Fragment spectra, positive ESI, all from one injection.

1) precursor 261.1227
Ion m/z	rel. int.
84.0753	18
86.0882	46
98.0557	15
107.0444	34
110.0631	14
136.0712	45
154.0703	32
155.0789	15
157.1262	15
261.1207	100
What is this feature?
Best ion formula, uncertain: C14H17N2O3+. May be an in-source fragment. Much of the strong signal is not assigned to this ion. RT 88 s.

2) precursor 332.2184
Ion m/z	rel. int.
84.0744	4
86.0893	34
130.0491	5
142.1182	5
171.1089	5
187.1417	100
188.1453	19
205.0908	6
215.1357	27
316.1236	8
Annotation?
Best ion formula, uncertain: C15H30N3O5+. This scan alone may not settle the call. RT 94 s.

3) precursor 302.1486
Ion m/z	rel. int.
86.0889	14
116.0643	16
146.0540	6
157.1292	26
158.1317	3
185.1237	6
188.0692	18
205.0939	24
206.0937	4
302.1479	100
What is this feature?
Composition C16H20N3O3+; not identified further. This scan alone may not settle the call. RT 103 s.

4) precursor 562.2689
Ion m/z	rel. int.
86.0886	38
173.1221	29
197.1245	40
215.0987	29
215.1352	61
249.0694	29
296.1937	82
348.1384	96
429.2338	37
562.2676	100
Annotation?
Ion C23H40N5O11+, likely [M+H]+ of C23H39N5O11; structure open. This scan alone may not settle the call. RT 107 s.
Fragment ions: 197.1245 = C5H17N4O4+; 215.0987 = C4H15N4O6+; 348.1384 = C13H22N3O8+; 562.2676 = precursor

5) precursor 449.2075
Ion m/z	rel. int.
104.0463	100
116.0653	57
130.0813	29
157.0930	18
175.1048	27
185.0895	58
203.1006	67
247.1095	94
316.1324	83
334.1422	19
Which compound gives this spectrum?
[M+H]+ of C18H32N4O7S; a weak lead is CSCCC(NC(=O)C(NC(=O)C(N)C(C)O)C(C)O)C(=O)N1CCCC1C(=O)O or something close to it. RT 92 s.
Fragment ions: 203.1006 = C8H15N2O4+; 247.1095 = C10H19N2O3S+; 316.1324 = C13H22N3O4S+ (C5H11NO3 lost); 334.1422 = C13H24N3O5S+ (C5H9NO2 lost)
Possible structures for C18H32N4O7S [M+H]+ (probability): CSCCC(NC(=O)C(NC(=O)C(N)C(C)O)C(C)O)C(=O)N1CCCC1C(=O)O 58%; other 42%

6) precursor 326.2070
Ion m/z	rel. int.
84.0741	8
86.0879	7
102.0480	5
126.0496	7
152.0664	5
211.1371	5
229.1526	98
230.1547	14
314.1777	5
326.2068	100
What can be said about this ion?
Ion C16H28N3O4+, likely [M+H]+ of C16H27N3O4; structure open. This scan alone may not settle the call. RT 97 s.
Fragment ions: 152.0664 = C3H10N3O4+ (C13H18 lost); 229.1526 = C11H21N2O3+ (C5H7NO lost); 326.2068 = precursor
Possible structures for C16H27N3O4 [M+H]+ (probability): Pro-Pro-Ile, CCC(C)C(NC(=O)C1CCCN1C(=O)C1CCCN1)C(=O)O 7%; CC(C)C(NC(=O)C1CCN(C(=O)C2CCCN2)CC1)C(=O)O 5%; Pro-Pro-Leu, CC(C)CC(NC(=O)C1CCCN1C(=O)C1CCCN1)C(=O)O 3%; other 85%

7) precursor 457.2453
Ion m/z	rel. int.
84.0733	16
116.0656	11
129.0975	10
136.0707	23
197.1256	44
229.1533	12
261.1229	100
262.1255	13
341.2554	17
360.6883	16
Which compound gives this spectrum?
[M+H]+ of C24H32N4O5; a weak lead is Mabetailiamide, CC(C)C1NC(=O)C2CCCN2C(=O)C(Cc2ccc(O)cc2)NC(=O)C2CCCN2C1=O or something close to it. RT 93 s.
Fragment ions: 136.0707 = C3H10N3O3+; 229.1533 = C11H21N2O3+; 261.1229 = C14H17N2O3+ (C10H16N2O2 lost); 341.2554 = C22H33N2O+ (C2N2O4 lost)
Possible structures for C24H32N4O5 [M+H]+ (probability): Mabetailiamide, CC(C)C1NC(=O)C2CCCN2C(=O)C(Cc2ccc(O)cc2)NC(=O)C2CCCN2C1=O 52%; other 48%

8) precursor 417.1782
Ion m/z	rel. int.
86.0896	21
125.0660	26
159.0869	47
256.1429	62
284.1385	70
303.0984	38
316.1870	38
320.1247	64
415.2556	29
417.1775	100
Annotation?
Likely O=C(O)CC(NC(=O)C(Cc1c[nH]c2ccccc12)NC(=O)C1CCCN1)C(=O)O or a close isomer (C20H24N4O6, [M+H]+). RT 87 s.
Fragment ions: 159.0869 = C5H11N4O2+; 256.1429 = C15H18N3O+ (C5H7NO5 lost); 284.1385 = C16H18N3O2+ (C4H7NO4 lost); 303.0984 = C15H15N2O5+ (C5H10N2O lost); 316.1870 = C17H24N4O2+•; 417.1775 = precursor
Possible structures for C20H24N4O6 [M+H]+ (probability): O=C(O)CC(NC(=O)C(Cc1c[nH]c2ccccc12)NC(=O)C1CCCN1)C(=O)O 77%; other 23%

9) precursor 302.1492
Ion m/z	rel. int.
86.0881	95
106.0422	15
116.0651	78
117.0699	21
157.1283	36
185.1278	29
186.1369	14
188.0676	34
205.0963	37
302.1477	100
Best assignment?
Composition C16H20N3O3+; not identified further. This scan alone may not settle the call. Much of the strong signal is not assigned to this ion. RT 102 s.

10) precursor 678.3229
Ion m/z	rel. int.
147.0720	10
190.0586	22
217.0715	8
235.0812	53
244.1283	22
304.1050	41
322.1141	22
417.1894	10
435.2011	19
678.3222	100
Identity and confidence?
Best ion formula, uncertain: C29H44N9O10+. RT 86 s.

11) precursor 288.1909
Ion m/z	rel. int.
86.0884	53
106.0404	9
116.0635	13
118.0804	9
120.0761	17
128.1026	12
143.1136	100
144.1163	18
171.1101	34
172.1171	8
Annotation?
Ion C13H26N3O4+, likely [M+H]+ of C13H25N3O4; structure open. Much of the strong signal is not assigned to this ion. RT 97 s.

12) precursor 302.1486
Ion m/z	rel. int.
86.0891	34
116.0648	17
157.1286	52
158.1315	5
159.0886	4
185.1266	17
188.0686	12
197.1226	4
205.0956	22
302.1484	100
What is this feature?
Composition C16H20N3O3+; not identified further. RT 104 s.

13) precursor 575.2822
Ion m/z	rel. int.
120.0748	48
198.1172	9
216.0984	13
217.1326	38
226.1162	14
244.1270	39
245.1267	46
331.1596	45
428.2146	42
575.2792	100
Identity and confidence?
Likely NC(=O)CCC(NC(=O)C1CCCN1C(=O)C1CCCN1C(=O)C(N)Cc1ccccc1)C(=O)NC(CO)C(=O)O or a close isomer (C27H38N6O8, [M+H]+). RT 102 s.
Fragment ions: 217.1326 = C13H17N2O+; 245.1267 = C14H17N2O2+; 331.1596 = C13H23N4O6+; 575.2792 = precursor
Possible structures for C27H38N6O8 [M+H]+ (probability): NC(=O)CCC(NC(=O)C1CCCN1C(=O)C1CCCN1C(=O)C(N)Cc1ccccc1)C(=O)NC(CO)C(=O)O 72%; other 28%

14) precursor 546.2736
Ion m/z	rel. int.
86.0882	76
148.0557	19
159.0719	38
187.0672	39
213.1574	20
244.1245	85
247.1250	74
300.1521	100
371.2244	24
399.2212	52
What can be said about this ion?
Ion C23H40N5O10+, likely [M+H]+ of C23H39N5O10; structure open. This scan alone may not settle the call. RT 107 s.
Fragment ions: 244.1245 = C5H18N5O6+; 371.2244 = C16H35O9+ (C7H5N5O lost)

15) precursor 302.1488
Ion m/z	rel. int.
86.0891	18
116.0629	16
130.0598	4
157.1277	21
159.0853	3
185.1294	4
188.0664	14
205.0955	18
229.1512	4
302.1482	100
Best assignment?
Composition C16H20N3O3+; not identified further. RT 102 s.

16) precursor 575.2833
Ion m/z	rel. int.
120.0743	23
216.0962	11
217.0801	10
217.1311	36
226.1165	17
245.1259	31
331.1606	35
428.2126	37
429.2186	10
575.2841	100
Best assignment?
Likely NC(=O)CCC(NC(=O)C1CCCN1C(=O)C1CCCN1C(=O)C(N)Cc1ccccc1)C(=O)NC(CO)C(=O)O or a close isomer (C27H38N6O8, [M+H]+). Class: Polypeptides. RT 90 s.
Fragment ions: 216.0962 = C8H14N3O4+; 331.1606 = C13H23N4O6+; 428.2126 = C18H30N5O7+ (C9H9NO lost); 575.2841 = precursor
Possible structures for C27H38N6O8 [M+H]+ (probability): NC(=O)CCC(NC(=O)C1CCCN1C(=O)C1CCCN1C(=O)C(N)Cc1ccccc1)C(=O)NC(CO)C(=O)O 71%; other 29%

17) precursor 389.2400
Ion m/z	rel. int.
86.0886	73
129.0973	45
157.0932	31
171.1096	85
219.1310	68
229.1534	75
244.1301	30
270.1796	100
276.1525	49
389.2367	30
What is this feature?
Unassigned. RT 88 s.

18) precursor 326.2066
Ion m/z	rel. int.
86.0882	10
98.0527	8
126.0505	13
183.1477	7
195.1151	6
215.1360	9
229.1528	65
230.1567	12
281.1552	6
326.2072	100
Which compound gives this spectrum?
Ion C16H28N3O4+, likely [M+H]+ of C16H27N3O4; structure open. RT 99 s.
Fragment ions: 183.1477 = C10H19N2O+ (C6H9NO3 lost); 195.1151 = C15H15+ (CH13N3O4 lost); 229.1528 = C11H21N2O3+ (C5H7NO lost); 326.2072 = precursor
Possible structures for C16H27N3O4 [M+H]+ (probability): Pro-Pro-Ile, CCC(C)C(NC(=O)C1CCCN1C(=O)C1CCCN1)C(=O)O 10%; CC(C)C(NC(=O)C1CCN(C(=O)C2CCCN2)CC1)C(=O)O 7%; Pro-Pro-Leu, CC(C)CC(NC(=O)C1CCCN1C(=O)C1CCCN1)C(=O)O 4%; other 79%

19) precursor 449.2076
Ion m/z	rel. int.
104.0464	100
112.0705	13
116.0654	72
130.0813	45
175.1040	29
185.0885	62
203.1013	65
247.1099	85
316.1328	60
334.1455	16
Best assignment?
[M+H]+ of C18H32N4O7S; a weak lead is CSCCC(NC(=O)C(NC(=O)C(N)C(C)O)C(C)O)C(=O)N1CCCC1C(=O)O or something close to it. Class: Carboxylic acids and derivatives. RT 89 s.
Fragment ions: 203.1013 = C8H15N2O4+; 247.1099 = C10H19N2O3S+; 316.1328 = C13H22N3O4S+ (C5H11NO3 lost)
Possible structures for C18H32N4O7S [M+H]+ (probability): CSCCC(NC(=O)C(NC(=O)C(N)C(C)O)C(C)O)C(=O)N1CCCC1C(=O)O 57%; other 43%

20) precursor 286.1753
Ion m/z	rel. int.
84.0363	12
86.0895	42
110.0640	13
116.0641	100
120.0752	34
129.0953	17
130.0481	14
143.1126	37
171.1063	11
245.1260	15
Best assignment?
Composition C13H24N3O4+; not identified further. This scan alone may not settle the call. Much of the strong signal is not assigned to this ion. RT 102 s.

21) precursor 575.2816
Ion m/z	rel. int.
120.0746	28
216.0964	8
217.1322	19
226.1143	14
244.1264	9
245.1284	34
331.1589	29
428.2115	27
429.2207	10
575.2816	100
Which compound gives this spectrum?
Likely NC(=O)CCC(NC(=O)C1CCCN1C(=O)C1CCCN1C(=O)C(N)Cc1ccccc1)C(=O)NC(CO)C(=O)O or a close isomer (C27H38N6O8, [M+H]+). RT 100 s.
Fragment ions: 216.0964 = C8H14N3O4+; 217.1322 = C13H17N2O+; 226.1143 = C5H16N5O5+; 244.1264 = C8H16N6O3+•; 245.1284 = C14H17N2O2+; 331.1589 = C13H23N4O6+; 428.2115 = C18H30N5O7+ (C9H9NO lost); 575.2816 = precursor
Possible structures for C27H38N6O8 [M+H]+ (probability): NC(=O)CCC(NC(=O)C1CCCN1C(=O)C1CCCN1C(=O)C(N)Cc1ccccc1)C(=O)NC(CO)C(=O)O 72%; other 28%

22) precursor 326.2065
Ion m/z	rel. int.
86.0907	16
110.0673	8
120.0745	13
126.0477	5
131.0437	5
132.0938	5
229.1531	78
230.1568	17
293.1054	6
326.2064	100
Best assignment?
Ion C16H28N3O4+, likely [M+H]+ of C16H27N3O4; structure open. This scan alone may not settle the call. RT 100 s.
Fragment ions: 131.0437 = C4H7N2O3+ (C12H21NO lost); 229.1531 = C11H21N2O3+ (C5H7NO lost); 326.2064 = precursor
Possible structures for C16H27N3O4 [M+H]+ (probability): Pro-Pro-Ile, CCC(C)C(NC(=O)C1CCCN1C(=O)C1CCCN1)C(=O)O 7%; CC(C)C(NC(=O)C1CCN(C(=O)C2CCCN2)CC1)C(=O)O 5%; Pro-Pro-Leu, CC(C)CC(NC(=O)C1CCCN1C(=O)C1CCCN1)C(=O)O 3%; other 85%

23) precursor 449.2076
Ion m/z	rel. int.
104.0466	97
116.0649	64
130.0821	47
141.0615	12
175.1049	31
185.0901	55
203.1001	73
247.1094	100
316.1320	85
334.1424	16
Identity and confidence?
[M+H]+ of C18H32N4O7S; a weak lead is CSCCC(NC(=O)C(NC(=O)C(N)C(C)O)C(C)O)C(=O)N1CCCC1C(=O)O or something close to it. RT 90 s.
Fragment ions: 185.0901 = C8H13N2O3+; 247.1094 = C10H19N2O3S+; 316.1320 = C13H22N3O4S+ (C5H11NO3 lost); 334.1424 = C13H24N3O5S+ (C5H9NO2 lost)
Possible structures for C18H32N4O7S [M+H]+ (probability): CSCCC(NC(=O)C(NC(=O)C(N)C(C)O)C(C)O)C(=O)N1CCCC1C(=O)O 58%; other 42%

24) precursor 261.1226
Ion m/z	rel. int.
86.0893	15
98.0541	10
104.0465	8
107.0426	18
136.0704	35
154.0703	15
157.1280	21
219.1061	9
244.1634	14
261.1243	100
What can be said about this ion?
Best ion formula, uncertain: C14H17N2O3+. May be an in-source fragment. Much of the strong signal is not assigned to this ion. RT 88 s.

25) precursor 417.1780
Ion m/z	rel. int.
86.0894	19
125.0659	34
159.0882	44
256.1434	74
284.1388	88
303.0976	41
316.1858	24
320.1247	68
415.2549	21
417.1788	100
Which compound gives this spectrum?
Likely O=C(O)CC(NC(=O)C(Cc1c[nH]c2ccccc12)NC(=O)C1CCCN1)C(=O)O or a close isomer (C20H24N4O6, [M+H]+). RT 86 s.
Fragment ions: 159.0882 = C5H11N4O2+; 256.1434 = C15H18N3O+ (C5H7NO5 lost); 284.1388 = C16H18N3O2+ (C4H7NO4 lost); 303.0976 = C15H15N2O5+ (C5H10N2O lost); 417.1788 = precursor
Possible structures for C20H24N4O6 [M+H]+ (probability): O=C(O)CC(NC(=O)C(Cc1c[nH]c2ccccc12)NC(=O)C1CCCN1)C(=O)O 77%; other 23%

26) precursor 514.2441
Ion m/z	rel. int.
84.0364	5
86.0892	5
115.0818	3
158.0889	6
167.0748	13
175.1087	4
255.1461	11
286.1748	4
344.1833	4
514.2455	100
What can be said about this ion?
Ion C21H36N7O6S+, likely [M+H]+ of C21H35N7O6S; structure open. This scan alone may not settle the call. RT 102 s.
Fragment ions: 175.1087 = C10H13N3+•; 514.2455 = precursor

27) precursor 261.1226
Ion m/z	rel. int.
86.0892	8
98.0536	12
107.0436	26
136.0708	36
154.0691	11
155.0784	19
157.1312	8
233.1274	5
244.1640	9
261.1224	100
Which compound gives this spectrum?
Best ion formula, uncertain: C14H17N2O3+. This scan alone may not settle the call. RT 89 s.

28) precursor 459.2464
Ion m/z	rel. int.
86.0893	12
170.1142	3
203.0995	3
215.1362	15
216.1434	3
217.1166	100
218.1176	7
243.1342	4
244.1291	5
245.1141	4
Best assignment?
Best ion formula, uncertain: C20H35N4O8+. This scan alone may not settle the call. RT 86 s.
Fragment ions: 217.1166 = C9H17N2O4+; 243.1342 = C11H19N2O4+; 244.1291 = C10H18N3O4+; 245.1141 = C10H17N2O5+

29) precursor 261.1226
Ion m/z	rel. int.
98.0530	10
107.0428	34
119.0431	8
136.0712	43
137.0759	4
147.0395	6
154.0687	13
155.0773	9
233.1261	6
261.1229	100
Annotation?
Best ion formula, uncertain: C14H17N2O3+. This scan alone may not settle the call. Much of the strong signal is not assigned to this ion. RT 90 s.

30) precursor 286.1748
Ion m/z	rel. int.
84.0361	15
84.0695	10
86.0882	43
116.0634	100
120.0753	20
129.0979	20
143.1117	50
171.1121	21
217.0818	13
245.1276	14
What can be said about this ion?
Best ion formula, uncertain: C13H24N3O4+. This scan alone may not settle the call. Much of the strong signal is not assigned to this ion. RT 104 s.

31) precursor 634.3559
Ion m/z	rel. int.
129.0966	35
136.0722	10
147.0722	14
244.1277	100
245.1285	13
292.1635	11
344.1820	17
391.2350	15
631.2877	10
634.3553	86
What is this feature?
Best ion formula, uncertain: C30H48N7O8+. RT 98 s.
Fragment ions: 136.0722 = C3H10N3O3+; 244.1277 = C10H18N3O4+; 292.1635 = C15H22N3O3+; 634.3553 = precursor
Possible structures for C30H47N7O8 [M+H]+ (probability): CC(C)C(NC(=O)C(CCCCN)NC(=O)C(N)Cc1ccc(O)cc1)C(=O)N1CCCC1C(=O)NC(CCC(N)=O)C(=O)O (in silico) 20%; other 80%

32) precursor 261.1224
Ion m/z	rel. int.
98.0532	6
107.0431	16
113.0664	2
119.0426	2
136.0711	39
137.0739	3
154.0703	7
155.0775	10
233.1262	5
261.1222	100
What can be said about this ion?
Best ion formula, uncertain: C14H17N2O3+. This scan alone may not settle the call. RT 91 s.

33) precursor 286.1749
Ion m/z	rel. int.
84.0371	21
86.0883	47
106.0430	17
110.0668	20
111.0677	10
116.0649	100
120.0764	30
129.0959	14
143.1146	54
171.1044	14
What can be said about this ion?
Composition C13H24N3O4+; not identified further. This scan alone may not settle the call. Much of the strong signal is not assigned to this ion. RT 103 s.

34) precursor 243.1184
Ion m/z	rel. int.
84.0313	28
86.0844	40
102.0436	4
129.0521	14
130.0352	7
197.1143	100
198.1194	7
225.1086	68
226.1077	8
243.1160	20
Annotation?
Precursor loses H2O to 225.1086. RT 112 s.

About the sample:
Species named by the depositors: Homo sapiens
Mass spectrometer: maXis
Setting: aerobic
Extract: SPE, 100% methanol elution
Medium: tryptic soy broth
Method: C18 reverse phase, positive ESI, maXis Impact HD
Material: culture supernatant
Strain: Lactobacillus crispatus 125-2-CHN
Dataset: HMP cultures full set
